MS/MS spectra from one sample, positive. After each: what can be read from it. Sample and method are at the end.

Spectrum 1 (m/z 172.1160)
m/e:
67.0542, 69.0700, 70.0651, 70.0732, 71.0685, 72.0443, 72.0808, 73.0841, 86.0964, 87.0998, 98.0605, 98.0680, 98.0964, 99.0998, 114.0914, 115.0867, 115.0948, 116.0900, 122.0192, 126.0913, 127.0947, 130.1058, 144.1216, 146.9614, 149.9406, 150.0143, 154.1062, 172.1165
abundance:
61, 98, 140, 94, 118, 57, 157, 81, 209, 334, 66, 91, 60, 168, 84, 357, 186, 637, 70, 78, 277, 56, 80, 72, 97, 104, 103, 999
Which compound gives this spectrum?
Composition C8H15N2O2+; not identified further. The selected precursor is its M+1 isotope peak. tR 0.5 min.

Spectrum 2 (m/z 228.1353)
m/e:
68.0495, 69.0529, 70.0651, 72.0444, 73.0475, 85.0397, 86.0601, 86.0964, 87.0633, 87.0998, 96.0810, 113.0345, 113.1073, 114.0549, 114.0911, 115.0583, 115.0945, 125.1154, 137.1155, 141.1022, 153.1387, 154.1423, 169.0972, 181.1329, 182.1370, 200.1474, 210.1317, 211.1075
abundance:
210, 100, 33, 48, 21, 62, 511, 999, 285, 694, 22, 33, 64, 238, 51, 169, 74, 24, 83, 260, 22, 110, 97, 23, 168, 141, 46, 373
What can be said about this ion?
Small ions: 169.0972 C8H13N2O2+, 141.1022 C7H13N2O+, 114.0549 C5H8NO2+, 113.1073 C6H13N2+, 86.0964 C5H12N+, 86.0601 C4H8NO+, 85.0397 C3H5N2O+, 68.0495 C4H6N+. tR 0.6 min.

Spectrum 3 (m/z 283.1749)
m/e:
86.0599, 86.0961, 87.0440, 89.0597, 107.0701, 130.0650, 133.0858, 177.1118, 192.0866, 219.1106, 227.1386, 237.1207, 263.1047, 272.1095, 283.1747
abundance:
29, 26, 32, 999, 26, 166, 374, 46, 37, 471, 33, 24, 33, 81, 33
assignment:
-, -, -, C4H9O2+, -, -, C6H13O3+, C8H17O4+, -, -, -, -, -, -, C12H27O7+ precursor
What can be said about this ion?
Tentatively Hexaethylene glycol, OCCOCCOCCOCCOCCOCCO (C12H26O7, [M+H]+). This scan alone may not settle the call. tR 0.8 min.
Chance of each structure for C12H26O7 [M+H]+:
  Hexaethylene glycol, OCCOCCOCCOCCOCCOCCO (52%)
  other (48%)

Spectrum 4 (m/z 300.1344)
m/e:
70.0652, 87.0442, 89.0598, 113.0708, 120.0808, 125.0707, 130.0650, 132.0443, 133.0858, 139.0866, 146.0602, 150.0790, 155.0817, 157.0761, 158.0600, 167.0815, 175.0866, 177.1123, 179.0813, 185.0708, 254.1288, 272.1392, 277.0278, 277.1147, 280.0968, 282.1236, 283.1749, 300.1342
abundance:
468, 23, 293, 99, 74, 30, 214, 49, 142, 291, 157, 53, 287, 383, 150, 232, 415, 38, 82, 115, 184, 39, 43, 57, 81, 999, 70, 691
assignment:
C4H8N+, -, -, C5H9N2O+, C8H10N+, -, C9H8N+, C8H6NO+, -, C7H11N2O+, C9H8NO+, -, C7H11N2O2+, C10H9N2+, C10H8NO+, C8H11N2O2+, C10H11N2O+, -, C9H11N2O2+, C11H9N2O+, C15H16N3O+ (CH2O2 lost), -, -, -, -, C16H16N3O2+ (H2O lost), -, C16H18N3O3+ precursor
What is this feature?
Tentatively O=C1C2CC3(O)c4ccccc4NC3N2C(=O)C2CCCN12 or a related isomer (C16H17N3O3, [M+H]+). tR 0.9 min.
Chance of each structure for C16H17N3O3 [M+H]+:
  O=C1C2CC3(O)c4ccccc4NC3N2C(=O)C2CCCN12 (52%)
  other (48%)

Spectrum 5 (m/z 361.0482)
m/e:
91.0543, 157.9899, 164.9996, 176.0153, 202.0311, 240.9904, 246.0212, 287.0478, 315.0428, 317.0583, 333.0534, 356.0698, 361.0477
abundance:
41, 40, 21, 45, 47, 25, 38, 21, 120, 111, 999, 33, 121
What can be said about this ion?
Mass differences fit CO to 333.0534, CO2 to 317.0583, CH2O2 to 315.0428. tR 1.3 min.

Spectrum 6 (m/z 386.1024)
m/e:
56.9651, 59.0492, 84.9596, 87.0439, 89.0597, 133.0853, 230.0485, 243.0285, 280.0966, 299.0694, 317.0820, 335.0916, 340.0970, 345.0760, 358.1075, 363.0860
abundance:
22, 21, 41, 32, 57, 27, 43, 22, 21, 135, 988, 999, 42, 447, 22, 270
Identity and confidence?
Candidate ion formulas, none certain: C23H16NO5+, score 0.79. If C23H16NO5+: main product ions: 345.0760 C21H13O5+, 340.0970 C22H14NO3+, 317.0820 C20H13O4+, 299.0694 C20H11O3+. tR 1.3 min.

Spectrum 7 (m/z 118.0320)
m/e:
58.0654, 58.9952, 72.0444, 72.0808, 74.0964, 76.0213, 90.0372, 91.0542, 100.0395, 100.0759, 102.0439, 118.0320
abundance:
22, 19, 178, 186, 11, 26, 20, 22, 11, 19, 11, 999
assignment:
C3H8N+ (COS lost), C2H3S+ (C2H5NO lost), C3H6NO+ (CH2S lost), -, -, C2H6NS+ (C2H2O lost), C3H8NS+ (CO lost), -, -, -, -, C4H8NOS+ precursor
What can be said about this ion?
Composition C4H8NOS+; not identified further. May be an in-source fragment. tR 1.7 min.

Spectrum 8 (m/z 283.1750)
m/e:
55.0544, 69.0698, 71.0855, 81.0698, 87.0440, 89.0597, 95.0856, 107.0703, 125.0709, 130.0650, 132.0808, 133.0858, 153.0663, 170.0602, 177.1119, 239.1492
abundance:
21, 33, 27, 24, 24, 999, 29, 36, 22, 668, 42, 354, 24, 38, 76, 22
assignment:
-, -, -, -, -, C4H9O2+, -, -, -, -, -, C6H13O3+, -, -, C8H17O4+, -
Identity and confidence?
Tentatively Hexaethylene glycol, OCCOCCOCCOCCOCCOCCO (C12H26O7, [M+H]+). tR 2.2 min.
Chance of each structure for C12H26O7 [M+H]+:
  Hexaethylene glycol, OCCOCCOCCOCCOCCOCCO (56%)
  other (44%)

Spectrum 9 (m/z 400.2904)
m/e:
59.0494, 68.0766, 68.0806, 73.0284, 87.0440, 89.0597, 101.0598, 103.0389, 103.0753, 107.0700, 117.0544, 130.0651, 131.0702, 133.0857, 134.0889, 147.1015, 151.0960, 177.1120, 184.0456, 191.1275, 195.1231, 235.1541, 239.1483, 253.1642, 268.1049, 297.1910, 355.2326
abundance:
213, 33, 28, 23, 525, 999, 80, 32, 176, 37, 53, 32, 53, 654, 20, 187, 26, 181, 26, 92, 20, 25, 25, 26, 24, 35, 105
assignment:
C3H7O+, -, -, -, C4H7O2+, C4H9O2+, C5H9O2+, -, C5H11O2+, -, C5H9O3+, -, C6H11O3+, C6H13O3+, -, C7H15O3+, -, C8H17O4+, -, C9H19O4+, -, -, -, -, -, -, C16H35O8+ (C2H7N lost)
Which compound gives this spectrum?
Tentative composition C18H42NO8+. tR 2.7 min.

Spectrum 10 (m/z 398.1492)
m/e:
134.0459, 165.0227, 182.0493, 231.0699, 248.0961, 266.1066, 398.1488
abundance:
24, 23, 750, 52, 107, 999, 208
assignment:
-, -, C6H8N5S+, C11H11N4S+, -, C11H16N5OS+, C16H24N5O5S+ precursor
Best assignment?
[M+H]+ of C16H23N5O5S, probably 2-Methylthioribosyl-trans-zeatin, CSc1nc(NCC=C(C)CO)c2ncn(C3OC(CO)C(O)C3O)c2n1. tR 2.8 min.
Chance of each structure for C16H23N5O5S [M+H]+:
  2-Methylthioribosyl-trans-zeatin, CSc1nc(NCC=C(C)CO)c2ncn(C3OC(CO)C(O)C3O)c2n1 (71%)
  other (29%)

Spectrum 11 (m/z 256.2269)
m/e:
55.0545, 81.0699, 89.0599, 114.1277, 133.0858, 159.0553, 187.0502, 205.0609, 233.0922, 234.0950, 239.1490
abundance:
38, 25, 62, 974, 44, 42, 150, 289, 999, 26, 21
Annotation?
Small ions: 114.1277 C7H16N+, 89.0599 C4H9O2+. tR 3.0 min.

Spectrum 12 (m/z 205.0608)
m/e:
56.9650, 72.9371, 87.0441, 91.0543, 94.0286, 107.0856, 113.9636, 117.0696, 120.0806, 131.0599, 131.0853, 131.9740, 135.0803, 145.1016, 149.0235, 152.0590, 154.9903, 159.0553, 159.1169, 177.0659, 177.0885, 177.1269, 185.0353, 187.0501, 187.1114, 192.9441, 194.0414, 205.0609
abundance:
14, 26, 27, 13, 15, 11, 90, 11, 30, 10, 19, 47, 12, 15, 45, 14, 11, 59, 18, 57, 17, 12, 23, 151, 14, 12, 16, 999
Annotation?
Tentative composition C10H9N2O3+. tR 3.0 min.

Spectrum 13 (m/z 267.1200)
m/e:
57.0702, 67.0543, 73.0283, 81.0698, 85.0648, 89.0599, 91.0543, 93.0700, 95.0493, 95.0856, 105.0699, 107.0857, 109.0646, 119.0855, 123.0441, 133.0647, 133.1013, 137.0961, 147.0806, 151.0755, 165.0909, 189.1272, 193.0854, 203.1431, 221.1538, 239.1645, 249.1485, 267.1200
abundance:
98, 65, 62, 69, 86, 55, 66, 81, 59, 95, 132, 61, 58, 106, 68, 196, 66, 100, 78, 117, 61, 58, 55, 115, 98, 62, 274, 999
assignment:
C4H9+, C5H7+, C3H5O2+, C6H9+, C5H9O+, C4H9O2+, C7H7+, C7H9+, C6H7O+, C7H11+, C8H9+, C8H11+, C7H9O+, C9H11+, C7H7O2+, C9H9O+, C10H13+, C9H13O+, C10H11O+, C9H11O2+, C10H13O2+, -, C11H13O3+ (CH7NaO2 lost), -, -, -, -, C12H20NaO5+ precursor
What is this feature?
Tentative composition C12H20NaO5+. This ion alone may not settle the call. tR 3.0 min.

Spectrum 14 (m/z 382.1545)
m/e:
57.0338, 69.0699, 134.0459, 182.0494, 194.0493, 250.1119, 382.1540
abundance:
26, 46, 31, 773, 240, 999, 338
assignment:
-, C5H9+, -, C6H8N5S+, C7H8N5S+, C11H16N5S+, C16H24N5O4S+ precursor
Identity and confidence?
[M+H]+ of C16H23N5O4S, probably CSc1nc(NCC=C(C)C)c2ncn(C3OC(CO)C(O)C3O)c2n1. tR 3.1 min.
Chance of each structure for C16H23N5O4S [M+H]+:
  CSc1nc(NCC=C(C)C)c2ncn(C3OC(CO)C(O)C3O)c2n1 (78%)
  other (22%)

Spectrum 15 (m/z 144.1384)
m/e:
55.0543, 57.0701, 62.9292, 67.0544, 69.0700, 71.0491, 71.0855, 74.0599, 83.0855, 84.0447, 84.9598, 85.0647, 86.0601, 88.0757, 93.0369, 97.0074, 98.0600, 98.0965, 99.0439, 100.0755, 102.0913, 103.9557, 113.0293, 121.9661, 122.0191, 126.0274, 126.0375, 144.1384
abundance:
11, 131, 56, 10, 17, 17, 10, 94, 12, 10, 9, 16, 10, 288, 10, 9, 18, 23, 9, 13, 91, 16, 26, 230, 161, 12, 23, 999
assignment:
-, C4H9+ (C4H9NO lost), -, -, C5H9+ (C3H9NO lost), C4H7O+ (C4H11N lost), -, C3H8NO+ (C5H10 lost), C6H11+ (C2H7NO lost), -, -, C5H9O+ (C3H9N lost), -, C4H10NO+ (C4H8 lost), -, -, -, C6H12N+ (C2H6O lost), -, C5H10NO+ (C3H8 lost), C5H12NO+ (C3H6 lost), -, -, -, -, -, -, C8H18NO+ precursor
Which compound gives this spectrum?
Tentatively Octanamide, CCCCCCCC(N)=O (C8H17NO, [M+H]+). tR 3.1 min.
Chance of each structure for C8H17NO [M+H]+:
  Octanamide, CCCCCCCC(N)=O (52%)
  other (48%)

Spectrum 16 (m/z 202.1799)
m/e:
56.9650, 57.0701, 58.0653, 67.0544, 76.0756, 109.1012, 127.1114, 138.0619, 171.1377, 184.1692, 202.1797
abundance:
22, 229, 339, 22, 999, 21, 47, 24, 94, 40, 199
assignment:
-, C4H9+, C3H8N+, -, C3H10NO+, -, C8H15O+ (C3H9NO lost), -, C10H19O2+ (CH5N lost), C11H22NO+ (H2O lost), C11H24NO2+ precursor
What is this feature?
Tentatively N-(2-hydroxypropyl)octanamide, CCCCCCCC(=O)NCC(C)O (C11H23NO2, [M+H]+). tR 3.1 min.
Chance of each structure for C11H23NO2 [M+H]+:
  N-(2-hydroxypropyl)octanamide, CCCCCCCC(=O)NCC(C)O (60%)
  other (40%)

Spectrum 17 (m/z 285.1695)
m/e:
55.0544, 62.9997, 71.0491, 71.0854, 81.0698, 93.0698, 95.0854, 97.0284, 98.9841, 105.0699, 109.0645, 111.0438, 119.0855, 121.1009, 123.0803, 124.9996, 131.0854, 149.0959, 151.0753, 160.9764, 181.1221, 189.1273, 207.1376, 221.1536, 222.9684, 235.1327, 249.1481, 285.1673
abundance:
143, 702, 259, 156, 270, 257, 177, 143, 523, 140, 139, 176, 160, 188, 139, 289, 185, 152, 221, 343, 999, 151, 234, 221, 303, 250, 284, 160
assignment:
C4H7+, -, C4H7O+, C5H11+, C6H9+, C7H9+, C7H11+, C5H5O2+, -, C8H9+, C7H9O+, C6H7O2+, C9H11+, -, C8H11O+, -, C10H11+, C10H13O+, C9H11O2+, -, C11H17O2+, C13H17O+ (C2H8O4 lost), C13H19O2+ (C2H6O3 lost), C14H21O2+ (CH2O2 + H2O lost), -, C14H19O3+ (CH6O2 lost), C15H21O3+ (2 H2O lost), C15H25O5+ precursor
Identity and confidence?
Tentatively Dihydroartemisinin, CC1CCC2C(C)C(O)OC3OC4(C)CCC1C32OO4 (C15H24O5, [M+H]+). tR 3.1 min.
Chance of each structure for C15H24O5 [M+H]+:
  Dihydroartemisinin, CC1CCC2C(C)C(O)OC3OC4(C)CCC1C32OO4 (56%)
  other (44%)

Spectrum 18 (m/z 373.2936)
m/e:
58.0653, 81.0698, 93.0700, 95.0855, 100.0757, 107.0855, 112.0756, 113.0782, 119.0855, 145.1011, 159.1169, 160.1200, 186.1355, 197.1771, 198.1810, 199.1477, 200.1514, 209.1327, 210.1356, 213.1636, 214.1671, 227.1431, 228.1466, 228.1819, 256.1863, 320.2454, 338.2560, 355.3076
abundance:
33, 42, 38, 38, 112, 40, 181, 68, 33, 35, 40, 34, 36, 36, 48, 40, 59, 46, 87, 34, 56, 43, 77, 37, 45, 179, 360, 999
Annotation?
Tentative composition C24H38NO2+. The selected precursor is its M+1 isotope peak. tR 3.2 min.

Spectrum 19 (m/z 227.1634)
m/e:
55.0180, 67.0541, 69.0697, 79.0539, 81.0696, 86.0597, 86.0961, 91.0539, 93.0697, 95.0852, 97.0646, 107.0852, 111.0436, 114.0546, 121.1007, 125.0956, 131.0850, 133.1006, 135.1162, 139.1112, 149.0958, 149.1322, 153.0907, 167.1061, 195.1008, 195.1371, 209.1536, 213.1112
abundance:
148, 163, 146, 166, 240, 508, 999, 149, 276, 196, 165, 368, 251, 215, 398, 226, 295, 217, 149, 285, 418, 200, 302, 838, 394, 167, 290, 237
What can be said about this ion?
Mass differences fit H2O to 209.1536, CH4O to 195.1371. Small ions: 149.1322 C11H17+, 135.1162 C10H15+, 107.0852 C8H11+, 95.0852 C7H11+, 93.0697 C7H9+, 81.0696 C6H9+, 79.0539 C6H7+, 69.0697 C5H9+, 67.0541 C5H7+, 55.0180 C3H3O+. tR 3.2 min.

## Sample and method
Source: Labrenzia alba
Acquired on: Q Exactive Plus
Study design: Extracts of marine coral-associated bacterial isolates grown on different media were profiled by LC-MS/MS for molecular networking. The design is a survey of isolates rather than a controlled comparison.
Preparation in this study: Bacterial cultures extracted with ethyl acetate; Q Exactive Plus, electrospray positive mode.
This injection: material: bacterial culture extract from marine coral isolate; method: Q Exactive Plus, positive ESI; extract: ethyl acetate
Project: 18 Bacterial Strains 03092020
